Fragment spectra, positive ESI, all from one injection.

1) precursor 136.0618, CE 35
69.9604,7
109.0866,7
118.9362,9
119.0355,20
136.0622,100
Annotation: Ion formula C5H6N5+; adduct and structure open. Observed at 7.7 min.

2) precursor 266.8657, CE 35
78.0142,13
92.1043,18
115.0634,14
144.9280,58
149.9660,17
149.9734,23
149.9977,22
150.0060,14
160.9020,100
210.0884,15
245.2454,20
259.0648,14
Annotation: Reads as inorganic or metal-containing ion. (p = 0.80). Observed at 7.7 min.

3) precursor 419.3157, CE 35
57.0701,36 [C4H9+]
60.0418,8
69.0821,9
71.0860,50 [C5H11+]
81.0415,10
85.1014,29 [C6H13+]
104.9444,8
144.9276,12
149.0238,100 [C8H5O3+]
160.9012,11
176.8760,21
225.1879,9
229.9962,10
295.0723,11
375.7841,10
Annotation: C26H43O4+; most likely C26H42O4 as [M+H]+. No structure assigned. Likely class: Benzene and substituted derivatives. This scan alone may not settle the call. (p = 0.93). Observed at 7.7 min.
Chance of each structure for C26H42O4 [M+H]+: Diisononyl phthalate, CC(C)CCCCCCOC(=O)c1ccccc1C(=O)OCCCCCCC(C)C 30%; Bis(3,5,5-trimethylhexyl) phthalate, CC(CCOC(=O)c1ccccc1C(=O)OCCC(C)CC(C)(C)C)CC(C)(C)C 6%; Dinonyl phthalate, CCCCCCCCCOC(=O)c1ccccc1C(=O)OCCCCCCCCC 3%; Octyl decyl phthalate, CCCCCCCCCCOC(=O)c1ccccc1C(=O)OCCCCCCCC 3%; something else 58%

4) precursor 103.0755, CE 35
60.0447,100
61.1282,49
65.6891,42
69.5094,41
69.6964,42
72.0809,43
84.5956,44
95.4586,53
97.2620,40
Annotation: Tentative composition C5H11O2+. Much of the strong signal is not assigned to this ion. Observed at 7.7 min.

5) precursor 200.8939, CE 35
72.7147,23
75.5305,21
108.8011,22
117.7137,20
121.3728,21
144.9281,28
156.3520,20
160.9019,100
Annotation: Tentative composition C5Cl2NaOS+. This scan alone may not settle the call. Much of the strong signal is not assigned to this ion. Observed at 7.8 min.

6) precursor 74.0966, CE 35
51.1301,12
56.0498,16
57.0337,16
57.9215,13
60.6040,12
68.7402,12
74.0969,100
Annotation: Tentative composition C4H12N+. Observed at 7.8 min.

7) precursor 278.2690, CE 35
57.0703,36 [C4H9+]
59.0495,100 [C3H7O+]
71.0860,33 [C5H11+]
85.1016,25 [C6H13+]
103.0759,71 [C5H11O2+]
121.0865,12 [C5H13O3+]
149.0237,8
219.0578,4
Annotation: [M+NH4]+ of C15H32O3; a weak lead is 1-[2-(2-methoxyethoxy)ethoxy]decane, CCCCCCCCCCOCCOCCOC or something close to it. Likely class: Organooxygen compounds. (p = 0.52). Observed at 7.8 min.
Chance of each structure for C15H32O3 [M+NH4]+: 1-[2-(2-methoxyethoxy)ethoxy]decane, CCCCCCCCCCOCCOCCOC 52%; 2-(1-decoxypropan-2-yloxy)ethanol, CCCCCCCCCCOCC(C)OCCO 4%; something else 44%

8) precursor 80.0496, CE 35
50.0735,1
53.0389,9 [C4H5+ loss of HCN]
53.2169,1
58.1490,1
60.4481,1
62.8616,1
66.1294,1
67.6070,1
80.0499,100 [C5H6N+ precursor]
Annotation: Ion formula C5H6N+; adduct and structure open. This scan alone may not settle the call. (p = 0.97). Observed at 7.8 min.

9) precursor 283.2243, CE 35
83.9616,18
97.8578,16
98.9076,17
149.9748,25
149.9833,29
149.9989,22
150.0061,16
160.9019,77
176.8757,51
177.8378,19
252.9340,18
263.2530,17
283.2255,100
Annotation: Ion formula C15H32NaO3+; adduct and structure open. This ion alone may not settle the call. Much of the strong signal is not assigned to this ion. The spectrum may be mixed. Observed at 7.8 min.

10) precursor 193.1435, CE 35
57.0339,5 [C3H5O+]
59.0495,100 [C3H7O+]
Annotation: C9H21O4+; most likely C9H20O4 as [M+H]+. No structure assigned. (p = 0.72). Observed at 7.8 min.
Chance of each structure for C9H20O4 [M+H]+: 2-[2-(2-hydroxypropoxy)propoxy]propan-1-ol, CC(O)COC(C)COC(C)CO 30%; 3-[3-(3-hydroxypropoxy)propoxy]propan-1-ol, OCCCOCCCOCCCO 11%; CC(CO)OCCCOCCCO (in silico) 3%; something else 56%

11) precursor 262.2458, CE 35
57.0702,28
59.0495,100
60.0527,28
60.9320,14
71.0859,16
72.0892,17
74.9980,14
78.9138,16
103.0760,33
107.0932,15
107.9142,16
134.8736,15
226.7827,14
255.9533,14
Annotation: C15H33O3+; most likely C15H32O3 as [M+H]+. No structure assigned. Likely class: Organooxygen compounds. The selected precursor is its M+1 isotope peak. (p = 0.90). Observed at 7.8 min.

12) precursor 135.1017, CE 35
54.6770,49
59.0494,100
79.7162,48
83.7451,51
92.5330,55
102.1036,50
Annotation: Ion formula C6H15O3+; adduct and structure open. This scan alone may not settle the call. Much of the strong signal is not assigned to this ion. Observed at 7.8 min.

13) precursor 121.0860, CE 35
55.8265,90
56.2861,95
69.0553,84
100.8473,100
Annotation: Tentative composition C5H13O3+. This scan alone may not settle the call. Much of the strong signal is not assigned to this ion. Observed at 7.8 min.

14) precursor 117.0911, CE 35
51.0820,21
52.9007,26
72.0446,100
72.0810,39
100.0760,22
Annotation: Ion formula C6H13O2+; adduct and structure open. May be an in-source fragment. Much of the strong signal is not assigned to this ion. Observed at 7.8 min.

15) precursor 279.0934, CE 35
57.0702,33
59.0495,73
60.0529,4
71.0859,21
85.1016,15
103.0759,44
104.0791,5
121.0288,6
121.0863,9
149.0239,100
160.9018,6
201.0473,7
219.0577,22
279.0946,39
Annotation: Tentative composition C18H16OP+. The spectrum may be mixed. Observed at 7.8 min.

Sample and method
Organism: Vibrio cholerae
Instrument: Thermo Fusion Orbitrap
Study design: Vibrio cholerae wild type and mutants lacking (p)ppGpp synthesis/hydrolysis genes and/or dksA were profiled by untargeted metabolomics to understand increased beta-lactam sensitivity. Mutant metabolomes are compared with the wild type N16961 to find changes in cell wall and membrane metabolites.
Strain: N16961 background
Method: hilic pos
Material: bacterial cells
Sample: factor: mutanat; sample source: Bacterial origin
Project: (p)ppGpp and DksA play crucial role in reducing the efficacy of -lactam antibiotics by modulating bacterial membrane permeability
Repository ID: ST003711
